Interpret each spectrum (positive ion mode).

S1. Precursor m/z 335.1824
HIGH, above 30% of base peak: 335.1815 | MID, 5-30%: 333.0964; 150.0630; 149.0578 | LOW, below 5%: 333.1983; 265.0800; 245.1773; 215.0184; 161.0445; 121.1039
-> Ion formula probably C17H28NaO5+. This ion alone may not settle the call. Retention 3.7 min.

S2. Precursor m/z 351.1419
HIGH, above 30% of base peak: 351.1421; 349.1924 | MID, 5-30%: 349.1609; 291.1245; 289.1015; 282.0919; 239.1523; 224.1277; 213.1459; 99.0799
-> Unassigned. Retention 3.7 min.

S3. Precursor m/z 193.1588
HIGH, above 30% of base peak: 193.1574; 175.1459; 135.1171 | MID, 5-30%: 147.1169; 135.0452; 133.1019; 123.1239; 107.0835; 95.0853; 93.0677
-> Precursor loses C2H6O to 147.1169. Composition C13H21O+; not identified further. A better scan would help confirm this. Retention 3.8 min.

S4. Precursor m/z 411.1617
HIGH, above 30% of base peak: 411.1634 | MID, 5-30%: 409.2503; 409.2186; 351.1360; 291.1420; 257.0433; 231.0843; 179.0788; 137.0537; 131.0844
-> Ion formula probably C18H28NaO9+. A better scan would help confirm this. Retention 3.8 min.

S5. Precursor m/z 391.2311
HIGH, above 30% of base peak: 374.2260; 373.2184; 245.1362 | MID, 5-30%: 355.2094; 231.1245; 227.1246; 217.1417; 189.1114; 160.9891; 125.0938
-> Precursor loses H2O to 373.2184, 2 H2O to 355.2094. Ion formula probably C20H31N4O4+. A better scan would help confirm this. Retention 3.8 min.

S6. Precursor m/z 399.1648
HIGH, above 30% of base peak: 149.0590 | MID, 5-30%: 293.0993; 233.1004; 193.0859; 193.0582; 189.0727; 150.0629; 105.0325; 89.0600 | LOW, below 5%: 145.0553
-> Ion formula probably C19H27O9+. A better scan would help confirm this. Retention 3.8 min.

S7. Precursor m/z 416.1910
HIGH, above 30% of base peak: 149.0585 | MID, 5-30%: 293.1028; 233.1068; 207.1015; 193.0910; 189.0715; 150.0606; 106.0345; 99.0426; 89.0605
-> Ion formula probably C20H26N5O5+. A better scan would help confirm this. Retention 3.8 min.

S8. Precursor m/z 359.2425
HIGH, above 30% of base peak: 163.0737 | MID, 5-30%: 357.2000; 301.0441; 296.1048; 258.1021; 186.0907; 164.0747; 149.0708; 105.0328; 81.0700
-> Ion formula probably C19H35O6+. This ion alone may not settle the call. Retention 3.8 min.

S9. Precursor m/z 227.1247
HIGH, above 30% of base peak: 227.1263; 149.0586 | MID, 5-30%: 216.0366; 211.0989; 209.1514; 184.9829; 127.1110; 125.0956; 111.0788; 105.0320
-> No confident match or formula. Retention 3.9 min.

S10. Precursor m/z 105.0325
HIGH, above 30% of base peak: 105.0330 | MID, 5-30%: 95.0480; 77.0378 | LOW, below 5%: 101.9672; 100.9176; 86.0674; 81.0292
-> Precursor loses CO to 77.0378. By mass alone: 77.0378 C6H5+. Retention 3.9 min.

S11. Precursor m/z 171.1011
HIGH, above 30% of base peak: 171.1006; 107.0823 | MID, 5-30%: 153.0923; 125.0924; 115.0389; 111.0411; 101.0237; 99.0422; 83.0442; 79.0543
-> Precursor loses C4H8 to 115.0389. Composition C9H15O3+; not identified further. Retention 3.9 min.

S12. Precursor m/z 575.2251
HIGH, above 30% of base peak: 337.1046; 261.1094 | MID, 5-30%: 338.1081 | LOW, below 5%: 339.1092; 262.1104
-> Ion formula probably C31H36NaO9+. Retention 3.9 min.

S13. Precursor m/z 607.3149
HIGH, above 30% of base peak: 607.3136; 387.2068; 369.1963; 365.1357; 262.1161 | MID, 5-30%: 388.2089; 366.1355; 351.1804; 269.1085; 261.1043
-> C33H43N4O7+; most likely C33H42N4O7 as [M+H]+. No structure assigned. Class: Tetrapyrroles and derivatives. A better scan would help confirm this. Retention 4.0 min.

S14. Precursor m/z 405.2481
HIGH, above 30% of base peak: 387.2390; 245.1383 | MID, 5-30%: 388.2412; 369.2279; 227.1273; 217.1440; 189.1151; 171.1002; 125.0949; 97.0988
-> Composition C20H37O8+; not identified further. A better scan would help confirm this. Retention 4.0 min.

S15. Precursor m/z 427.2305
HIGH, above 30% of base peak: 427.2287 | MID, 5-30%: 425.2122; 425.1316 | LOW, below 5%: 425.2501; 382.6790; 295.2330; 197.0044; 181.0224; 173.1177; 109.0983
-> Composition C20H36NaO8+; not identified further. This ion alone may not settle the call. Retention 4.0 min.

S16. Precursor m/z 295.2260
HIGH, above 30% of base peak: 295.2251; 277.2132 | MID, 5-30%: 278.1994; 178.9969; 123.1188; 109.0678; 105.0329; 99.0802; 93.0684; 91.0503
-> Ion formula probably C18H31O3+. Retention 4.0 min.

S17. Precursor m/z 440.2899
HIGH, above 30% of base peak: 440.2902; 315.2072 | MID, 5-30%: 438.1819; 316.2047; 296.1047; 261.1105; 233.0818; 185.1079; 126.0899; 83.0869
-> Ion formula probably C26H38N3O3+. A better scan would help confirm this. Retention 4.1 min.

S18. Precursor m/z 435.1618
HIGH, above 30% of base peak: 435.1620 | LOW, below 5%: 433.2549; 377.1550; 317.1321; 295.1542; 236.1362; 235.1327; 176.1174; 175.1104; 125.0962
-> Ion formula probably C20H28NaO9+. Retention 4.1 min.

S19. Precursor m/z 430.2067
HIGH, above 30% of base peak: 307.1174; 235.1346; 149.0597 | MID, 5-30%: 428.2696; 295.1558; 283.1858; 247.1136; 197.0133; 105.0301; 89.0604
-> Composition C20H32NO9+; not identified further. Class: Benzene and substituted derivatives. A better scan would help confirm this. Retention 4.1 min.

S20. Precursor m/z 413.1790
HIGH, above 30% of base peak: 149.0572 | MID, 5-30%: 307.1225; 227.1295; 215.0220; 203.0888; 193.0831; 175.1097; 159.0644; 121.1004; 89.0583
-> Ion formula probably C21H25N4O5+. A better scan would help confirm this. Retention 4.1 min.

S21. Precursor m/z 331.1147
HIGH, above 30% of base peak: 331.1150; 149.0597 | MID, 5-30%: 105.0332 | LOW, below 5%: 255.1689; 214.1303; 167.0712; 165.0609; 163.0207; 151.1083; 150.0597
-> C16H20NaO6+; most likely C16H20O6 as [M+Na]+. No structure assigned. Retention 4.1 min.
Chance of each structure for C16H20O6 [M+Na]+: 9% 2-[2-(2-prop-2-enoyloxyethoxy)ethoxy]ethyl benzoate, C=CC(=O)OCCOCCOCCOC(=O)c1ccccc1 | 8% CCOC(=O)CC1(C2(c3ccccc3)OCCO2)OCCO1 | 83% none of these

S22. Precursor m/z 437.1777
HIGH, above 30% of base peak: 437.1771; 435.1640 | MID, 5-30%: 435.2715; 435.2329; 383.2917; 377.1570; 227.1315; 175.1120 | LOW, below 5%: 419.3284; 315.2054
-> Precursor loses C2H4O2 to 377.1570. Ion formula probably C20H30NaO9+. A better scan would help confirm this. Retention 4.1 min.

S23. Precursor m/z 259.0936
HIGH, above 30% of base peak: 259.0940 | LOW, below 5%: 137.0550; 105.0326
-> Ion formula probably C13H16NaO4+. Retention 4.1 min.

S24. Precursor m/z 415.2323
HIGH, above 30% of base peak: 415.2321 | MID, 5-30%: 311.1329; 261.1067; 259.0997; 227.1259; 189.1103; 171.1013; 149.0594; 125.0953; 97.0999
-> Composition C21H35O8+; not identified further. A better scan would help confirm this. Retention 4.1 min.

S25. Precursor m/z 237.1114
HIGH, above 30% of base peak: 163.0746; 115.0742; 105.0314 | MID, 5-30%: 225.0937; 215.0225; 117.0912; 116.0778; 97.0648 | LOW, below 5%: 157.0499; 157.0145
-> C13H17O4+; most likely C13H16O4 as [M+H]+. No structure assigned. A better scan would help confirm this. Retention 4.1 min.

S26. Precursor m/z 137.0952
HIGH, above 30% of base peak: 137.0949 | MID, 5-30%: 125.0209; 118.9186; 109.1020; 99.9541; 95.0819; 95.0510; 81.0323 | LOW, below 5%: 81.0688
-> Precursor loses C4H8 to 81.0323. Composition C9H13O+; not identified further. A better scan would help confirm this. Retention 4.2 min.

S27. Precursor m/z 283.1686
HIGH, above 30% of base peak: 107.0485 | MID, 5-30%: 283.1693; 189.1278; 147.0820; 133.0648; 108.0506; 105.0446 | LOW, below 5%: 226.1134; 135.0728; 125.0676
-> C19H23O2+; most likely C19H22O2 as [M+H]+. No structure assigned. A better scan would help confirm this. Retention 4.2 min.

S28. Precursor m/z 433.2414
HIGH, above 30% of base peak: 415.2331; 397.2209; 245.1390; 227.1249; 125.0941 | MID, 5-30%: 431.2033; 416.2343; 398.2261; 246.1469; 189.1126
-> Precursor loses 2 H2O to 397.2209. Ion formula probably C21H37O9+. A better scan would help confirm this. Retention 4.2 min.

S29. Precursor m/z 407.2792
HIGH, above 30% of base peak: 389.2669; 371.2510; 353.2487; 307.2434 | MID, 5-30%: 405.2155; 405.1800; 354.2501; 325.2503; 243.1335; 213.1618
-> Precursor loses H2O to 389.2669. C24H39O5+; most likely C24H38O5 as [M+H]+. No structure assigned. Much of the strong signal is not assigned to this ion. Retention 4.2 min.

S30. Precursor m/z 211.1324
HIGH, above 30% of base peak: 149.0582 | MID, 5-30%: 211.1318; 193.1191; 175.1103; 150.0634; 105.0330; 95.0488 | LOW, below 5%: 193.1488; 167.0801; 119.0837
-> Composition C12H19O3+; not identified further. A better scan would help confirm this. Retention 4.3 min.

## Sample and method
Source: Homo sapiens
Instrument: maXis
Material: feces
Title: Danone fermentation study
